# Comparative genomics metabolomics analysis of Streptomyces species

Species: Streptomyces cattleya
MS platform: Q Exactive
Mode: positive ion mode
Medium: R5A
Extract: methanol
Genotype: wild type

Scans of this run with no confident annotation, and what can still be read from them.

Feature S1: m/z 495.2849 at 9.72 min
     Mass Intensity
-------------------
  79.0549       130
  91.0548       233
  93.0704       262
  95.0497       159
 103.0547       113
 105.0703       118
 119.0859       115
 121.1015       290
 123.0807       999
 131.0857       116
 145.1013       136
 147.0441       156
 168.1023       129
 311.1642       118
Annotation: Candidate ion formulas, none certain: C29H39N2O5+, score 0.70. The first would be C29H38N2O5 as [M+H]+. Assuming C29H39N2O5+: main product ions: 311.1642 C20H23O3+, 168.1023 C9H14NO2+, 147.0441 C9H7O2+, 145.1013 C11H13+, 131.0857 C10H11+, 123.0807 C8H11O+, 121.1015 C9H13+, 119.0859 C9H11+, 105.0703 C8H9+, 103.0547 C8H7+, 95.0497 C6H7O+, 93.0704 C7H9+, 91.0548 C7H7+, 79.0549 C6H7+. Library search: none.

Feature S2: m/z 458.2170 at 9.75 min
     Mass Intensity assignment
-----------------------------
  86.0970       260 C5H12N+
  91.0548       624   C7H7+
  93.0704       702   C7H9+
  95.0497       309  C6H7O+
 105.0704       298   C8H9+
 107.0496       256  C7H7O+
 119.0859       256  C9H11+
 121.1014       999  C9H13+
 123.0807       932 C8H11O+
 131.0857       262 C10H11+
 133.1014       302 C10H13+
 145.1014       299 C11H13+
 147.1170       277 C11H15+
 293.1539       259 C20H21O2+
Annotation: Best ion formula, uncertain: C25H32NO7+.

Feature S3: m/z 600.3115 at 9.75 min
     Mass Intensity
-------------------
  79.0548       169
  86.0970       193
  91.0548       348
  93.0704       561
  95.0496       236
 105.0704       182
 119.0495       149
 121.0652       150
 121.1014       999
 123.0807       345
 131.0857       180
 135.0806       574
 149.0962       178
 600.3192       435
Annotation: Low-mass fragments fit 149.0962 C10H13O+, 135.0806 C9H11O+, 131.0857 C10H11+, 123.0807 C8H11O+, 121.1014 C9H13+, 121.0652 C8H9O+, 105.0704 C8H9+, 95.0496 C6H7O+, 93.0704 C7H9+, 91.0548 C7H7+, 86.0970 C5H12N+, 79.0548 C6H7+. Often a marker: 91.0548 (benzyl or tropylium), 86.0970 (leucine or isoleucine immonium); isomers are possible. Candidate ion formulas, none certain: C40H42NO4+, score 0.34. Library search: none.
